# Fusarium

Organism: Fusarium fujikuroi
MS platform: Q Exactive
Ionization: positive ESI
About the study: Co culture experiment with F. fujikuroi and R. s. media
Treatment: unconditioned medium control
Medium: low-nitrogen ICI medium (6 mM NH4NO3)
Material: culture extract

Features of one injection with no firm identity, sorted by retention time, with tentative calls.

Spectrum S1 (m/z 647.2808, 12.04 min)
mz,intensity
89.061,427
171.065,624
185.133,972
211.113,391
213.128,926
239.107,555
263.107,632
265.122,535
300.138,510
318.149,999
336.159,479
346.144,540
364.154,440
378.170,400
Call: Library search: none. Tentative formulas, best first: C32H43N2O12+, score 0.22. By mass alone: 89.061 C4H9O2+.

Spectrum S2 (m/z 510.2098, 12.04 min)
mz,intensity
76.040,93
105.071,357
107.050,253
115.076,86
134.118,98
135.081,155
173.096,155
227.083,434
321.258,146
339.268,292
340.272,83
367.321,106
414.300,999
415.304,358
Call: Ion formula probably C26H33NNaO8+. This ion alone may not settle the call. Much of the strong signal is not assigned to this ion.

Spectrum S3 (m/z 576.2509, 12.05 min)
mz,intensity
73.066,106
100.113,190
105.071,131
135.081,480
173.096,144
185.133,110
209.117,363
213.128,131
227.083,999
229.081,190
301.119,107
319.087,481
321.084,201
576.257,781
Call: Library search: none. Formula: undetermined. By mass alone: 135.081 C9H11O+, 105.071 C8H9+, 100.113 C6H14N+, 73.066 C4H9O+.

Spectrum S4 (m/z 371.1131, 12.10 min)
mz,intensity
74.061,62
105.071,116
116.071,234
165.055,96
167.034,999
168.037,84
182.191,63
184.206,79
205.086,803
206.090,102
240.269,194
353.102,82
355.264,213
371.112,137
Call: C20H19O7+; most likely C20H18O7 as [M+H]+. No structure assigned.
Fragment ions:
105.071 C8H9+
165.055 C9H9O3+
167.034 C8H7O4+
205.086 C12H13O3+
353.102 C20H17O6+ (H2O lost)
371.112 precursor

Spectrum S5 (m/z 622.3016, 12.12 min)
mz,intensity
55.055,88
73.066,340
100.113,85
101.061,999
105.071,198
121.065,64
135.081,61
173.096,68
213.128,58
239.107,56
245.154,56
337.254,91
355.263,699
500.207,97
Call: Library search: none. Tentative formulas, best first: C35H44NO9+, score 0.35. By mass alone: 135.081 C9H11O+, 105.071 C8H9+, 101.061 C5H9O2+, 100.113 C6H14N+, 73.066 C4H9O+.

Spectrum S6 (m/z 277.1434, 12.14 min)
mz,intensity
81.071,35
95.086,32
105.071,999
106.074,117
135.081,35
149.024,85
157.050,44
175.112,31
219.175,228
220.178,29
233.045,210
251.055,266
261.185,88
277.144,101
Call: Ion formula probably C16H21O4+.
Fragment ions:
105.071 C8H9+
149.024 C8H5O3+
157.050 C7H9O4+
277.144 precursor

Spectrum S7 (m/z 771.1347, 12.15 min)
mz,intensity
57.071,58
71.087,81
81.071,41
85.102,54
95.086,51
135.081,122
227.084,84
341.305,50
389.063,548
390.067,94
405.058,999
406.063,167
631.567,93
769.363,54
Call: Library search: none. Formula: undetermined. By mass alone: 135.081 C9H11O+, 95.086 C7H11+, 85.102 C6H13+, 71.087 C5H11+.

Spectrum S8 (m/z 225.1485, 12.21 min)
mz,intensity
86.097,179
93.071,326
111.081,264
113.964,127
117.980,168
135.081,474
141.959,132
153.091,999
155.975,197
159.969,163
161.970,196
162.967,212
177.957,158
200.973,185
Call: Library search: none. Formula: undetermined. By mass alone: 135.081 C9H11O+, 111.081 C7H11O+, 93.071 C7H9+, 86.097 C5H12N+.

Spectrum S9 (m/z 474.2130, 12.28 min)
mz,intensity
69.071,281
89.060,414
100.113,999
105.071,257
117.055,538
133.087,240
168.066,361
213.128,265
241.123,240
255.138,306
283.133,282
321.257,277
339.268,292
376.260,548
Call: C25H32NO8+; most likely C25H31NO8 as [M+H]+. No structure assigned.
Fragment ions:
69.071 C5H9+
89.060 C4H9O2+
100.113 C6H14N+
105.071 C8H9+
117.055 C5H9O3+
133.087 C6H13O3+
168.066 C8H10NO3+
213.128 C15H17O+
241.123 C16H17O2+
255.138 C17H19O2+
283.133 C18H19O3+
Chance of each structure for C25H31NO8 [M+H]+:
CC=C(C=C(C)C=C(C)C=CC=C(C)C(=O)C12OC1C(O)(CCOC(C)=O)NC2=O)C(=O)OC (in silico) (0.10)
other (0.90)

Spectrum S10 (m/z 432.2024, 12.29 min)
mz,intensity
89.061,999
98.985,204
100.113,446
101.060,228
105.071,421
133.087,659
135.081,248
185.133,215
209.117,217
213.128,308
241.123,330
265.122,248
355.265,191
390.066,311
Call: Ion formula probably C23H30NO7+. This ion alone may not settle the call.
Fragment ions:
89.061 C4H9O2+
100.113 C6H14N+
101.060 C5H9O2+
105.071 C8H9+
133.087 C6H13O3+
135.081 C9H11O+
185.133 C14H17+
209.117 C12H17O3+
213.128 C15H17O+
241.123 C16H17O2+
265.122 C18H17O2+

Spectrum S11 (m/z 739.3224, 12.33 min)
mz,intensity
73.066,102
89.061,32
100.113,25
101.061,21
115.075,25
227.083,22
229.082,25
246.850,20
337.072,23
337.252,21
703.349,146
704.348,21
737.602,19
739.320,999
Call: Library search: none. Formula: undetermined. Losses from the precursor: HCl to 703.349. By mass alone: 101.061 C5H9O2+, 100.113 C6H14N+, 89.061 C4H9O2+, 73.066 C4H9O+.

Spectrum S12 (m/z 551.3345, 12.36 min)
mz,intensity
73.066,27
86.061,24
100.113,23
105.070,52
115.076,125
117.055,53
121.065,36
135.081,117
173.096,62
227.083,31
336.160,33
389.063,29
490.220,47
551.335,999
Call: C32H48NaO6+; most likely C32H48O6 as [M+Na]+. No structure assigned. This ion alone may not settle the call.
Fragment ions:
73.066 C4H9O+
105.070 C8H9+
115.076 C6H11O2+
117.055 C5H9O3+
121.065 C8H9O+
135.081 C9H11O+
173.096 C12H13O+
551.335 precursor

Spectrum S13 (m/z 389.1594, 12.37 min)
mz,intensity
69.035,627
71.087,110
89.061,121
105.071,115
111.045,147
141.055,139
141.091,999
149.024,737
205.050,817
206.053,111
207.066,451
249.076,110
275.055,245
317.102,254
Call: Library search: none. Tentative formulas, best first: C21H25O7+, score 0.82. If right, neutral C21H24O7, [M+H]+. Assuming C21H25O7+: main product ions: 317.102 C17H17O6+, 275.055 C14H11O6+, 249.076 C13H13O5+, 207.066 C11H11O4+, 205.050 C11H9O4+, 149.024 C8H5O3+, 141.091 C8H13O2+, 141.055 C7H9O3+, 111.045 C6H7O2+, 105.071 C8H9+, 89.061 C4H9O2+, 71.087 C5H11+, 69.035 C4H5O+.

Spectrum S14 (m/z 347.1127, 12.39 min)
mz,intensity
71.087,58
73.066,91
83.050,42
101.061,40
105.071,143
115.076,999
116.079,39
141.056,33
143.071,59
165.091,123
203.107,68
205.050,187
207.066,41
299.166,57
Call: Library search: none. Tentative formulas, best first: C18H19O7+, score 0.87. If right, neutral C18H18O7, [M+H]+. Assuming C18H19O7+: peaks explained: 207.066 C11H11O4+, 205.050 C11H9O4+, 203.107 C13H15O2+, 165.091 C10H13O2+, 143.071 C7H11O3+, 115.076 C6H11O2+, 105.071 C8H9+, 83.050 C5H7O+, 73.066 C4H9O+, 71.087 C5H11+.

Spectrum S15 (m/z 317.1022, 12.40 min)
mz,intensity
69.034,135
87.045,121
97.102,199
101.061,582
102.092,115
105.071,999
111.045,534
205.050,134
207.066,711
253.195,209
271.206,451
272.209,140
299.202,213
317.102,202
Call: Ion formula probably C17H17O6+.
Fragment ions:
69.034 C4H5O+
87.045 C4H7O2+
101.061 C5H9O2+
105.071 C8H9+
111.045 C6H7O2+
205.050 C11H9O4+
207.066 C11H11O4+
317.102 precursor

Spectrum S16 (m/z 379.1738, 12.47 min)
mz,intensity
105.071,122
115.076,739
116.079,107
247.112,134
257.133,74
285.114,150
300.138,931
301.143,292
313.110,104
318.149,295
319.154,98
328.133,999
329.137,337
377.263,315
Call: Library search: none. Formula: undetermined. By mass alone: 115.076 C6H11O2+, 105.071 C8H9+.

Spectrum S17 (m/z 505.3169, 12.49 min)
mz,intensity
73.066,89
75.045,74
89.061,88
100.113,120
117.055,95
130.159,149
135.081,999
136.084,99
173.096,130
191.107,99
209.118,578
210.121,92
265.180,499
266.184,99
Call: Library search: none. Formula: undetermined. By mass alone: 135.081 C9H11O+, 130.159 C8H20N+, 117.055 C5H9O3+, 100.113 C6H14N+, 89.061 C4H9O2+, 75.045 C3H7O2+.

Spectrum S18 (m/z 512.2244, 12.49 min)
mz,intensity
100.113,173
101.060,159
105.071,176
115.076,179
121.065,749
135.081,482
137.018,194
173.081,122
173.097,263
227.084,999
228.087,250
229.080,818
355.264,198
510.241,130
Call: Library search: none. Formula: undetermined. By mass alone: 135.081 C9H11O+, 121.065 C8H9O+, 115.076 C6H11O2+, 105.071 C8H9+, 101.060 C5H9O2+, 100.113 C6H14N+.

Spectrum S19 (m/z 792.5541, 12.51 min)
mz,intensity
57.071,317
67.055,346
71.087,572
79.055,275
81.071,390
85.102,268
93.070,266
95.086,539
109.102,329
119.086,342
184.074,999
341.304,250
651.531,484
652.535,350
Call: Ion formula probably C45H79NO8P+.
Fragment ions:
57.071 C4H9+
67.055 C5H7+
71.087 C5H11+
79.055 C6H7+
81.071 C6H9+
85.102 C6H13+
93.070 C7H9+
95.086 C7H11+
109.102 C8H13+
119.086 C9H11+
184.074 C5H15NO4P+
652.535 C42H70NO4+

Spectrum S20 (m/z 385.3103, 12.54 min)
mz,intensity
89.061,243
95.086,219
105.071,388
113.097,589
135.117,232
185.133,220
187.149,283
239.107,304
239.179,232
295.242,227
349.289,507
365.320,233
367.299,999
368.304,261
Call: Ion formula C26H41O2+; adduct and structure open.
Fragment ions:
95.086 C7H11+
105.071 C8H9+
113.097 C7H13O+
135.117 C10H15+
185.133 C14H17+
187.149 C14H19+
239.179 C18H23+
295.242 C22H31+ (C4H10O2 lost)
349.289 C26H37+ (2 H2O lost)

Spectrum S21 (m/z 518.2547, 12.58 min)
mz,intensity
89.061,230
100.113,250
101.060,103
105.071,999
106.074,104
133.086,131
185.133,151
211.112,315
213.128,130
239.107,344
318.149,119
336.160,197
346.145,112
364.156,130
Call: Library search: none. Formula: undetermined. By mass alone: 133.086 C6H13O3+, 105.071 C8H9+, 101.060 C5H9O2+, 100.113 C6H14N+, 89.061 C4H9O2+.

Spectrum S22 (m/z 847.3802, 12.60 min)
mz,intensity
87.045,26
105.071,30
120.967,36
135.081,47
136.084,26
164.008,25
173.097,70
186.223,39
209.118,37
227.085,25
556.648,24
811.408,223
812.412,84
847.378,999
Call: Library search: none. Formula: undetermined. Losses from the precursor: HCl to 811.408. By mass alone: 135.081 C9H11O+, 105.071 C8H9+, 87.045 C4H7O2+.

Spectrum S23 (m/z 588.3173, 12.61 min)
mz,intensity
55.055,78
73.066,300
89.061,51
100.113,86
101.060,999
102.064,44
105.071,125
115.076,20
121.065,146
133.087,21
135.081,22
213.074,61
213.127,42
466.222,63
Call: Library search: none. Tentative formulas, best first: C32H46NO9+, score 0.47. By mass alone: 121.065 C8H9O+, 105.071 C8H9+, 101.060 C5H9O2+, 100.113 C6H14N+, 89.061 C4H9O2+, 73.066 C4H9O+.

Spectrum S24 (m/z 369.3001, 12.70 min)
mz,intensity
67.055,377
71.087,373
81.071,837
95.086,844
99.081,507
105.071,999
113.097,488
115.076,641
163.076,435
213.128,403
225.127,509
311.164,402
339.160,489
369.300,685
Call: Ion formula probably C22H41O4+.
Fragment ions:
67.055 C5H7+
71.087 C5H11+
81.071 C6H9+
95.086 C7H11+
99.081 C6H11O+
105.071 C8H9+
113.097 C7H13O+
115.076 C6H11O2+
163.076 C10H11O2+
369.300 precursor

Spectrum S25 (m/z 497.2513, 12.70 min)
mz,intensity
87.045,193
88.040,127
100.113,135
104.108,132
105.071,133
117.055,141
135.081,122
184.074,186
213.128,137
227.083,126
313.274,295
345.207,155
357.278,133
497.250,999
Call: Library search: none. Formula: undetermined. By mass alone: 135.081 C9H11O+, 117.055 C5H9O3+, 105.071 C8H9+, 104.108 C5H14NO+, 100.113 C6H14N+, 88.040 C3H6NO2+, 87.045 C4H7O2+.

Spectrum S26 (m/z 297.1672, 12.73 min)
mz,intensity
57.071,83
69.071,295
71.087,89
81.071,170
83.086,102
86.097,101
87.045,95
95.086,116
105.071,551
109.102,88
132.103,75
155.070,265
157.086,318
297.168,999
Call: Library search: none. Formula: undetermined. By mass alone: 132.103 C6H14NO2+, 109.102 C8H13+, 105.071 C8H9+, 95.086 C7H11+, 87.045 C4H7O2+, 86.097 C5H12N+, 83.086 C6H11+, 81.071 C6H9+.

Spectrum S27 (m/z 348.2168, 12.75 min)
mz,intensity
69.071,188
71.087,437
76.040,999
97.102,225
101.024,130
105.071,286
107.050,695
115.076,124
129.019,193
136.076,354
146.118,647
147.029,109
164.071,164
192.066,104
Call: C20H30NO4+; most likely C20H29NO4 as [M+H]+. No structure assigned.
Fragment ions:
69.071 C5H9+
71.087 C5H11+
76.040 C2H6NO2+
97.102 C7H13+
101.024 C4H5O3+
105.071 C8H9+
107.050 C7H7O+
115.076 C6H11O2+
129.019 C5H5O4+
136.076 C8H10NO+
146.118 C7H16NO2+
164.071 C9H10NO2+
192.066 C10H10NO3+
Chance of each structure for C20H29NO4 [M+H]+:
CC1CCC(C(C)C)C(OC(=O)CNC(=O)Cc2ccc(O)cc2)C1 (in silico) (0.11)
other (0.89)

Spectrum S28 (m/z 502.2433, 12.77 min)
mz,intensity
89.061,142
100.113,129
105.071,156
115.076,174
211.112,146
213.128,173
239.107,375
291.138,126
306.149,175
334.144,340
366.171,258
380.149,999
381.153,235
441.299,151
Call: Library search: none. Formula: undetermined. By mass alone: 115.076 C6H11O2+, 105.071 C8H9+, 100.113 C6H14N+, 89.061 C4H9O2+.

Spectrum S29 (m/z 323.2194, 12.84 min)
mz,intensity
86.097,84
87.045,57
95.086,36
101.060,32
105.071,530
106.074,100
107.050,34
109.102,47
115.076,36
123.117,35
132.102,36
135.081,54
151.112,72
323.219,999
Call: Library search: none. Formula: undetermined. By mass alone: 123.117 C9H15+, 109.102 C8H13+, 107.050 C7H7O+, 105.071 C8H9+, 101.060 C5H9O2+, 95.086 C7H11+, 87.045 C4H7O2+, 86.097 C5H12N+.
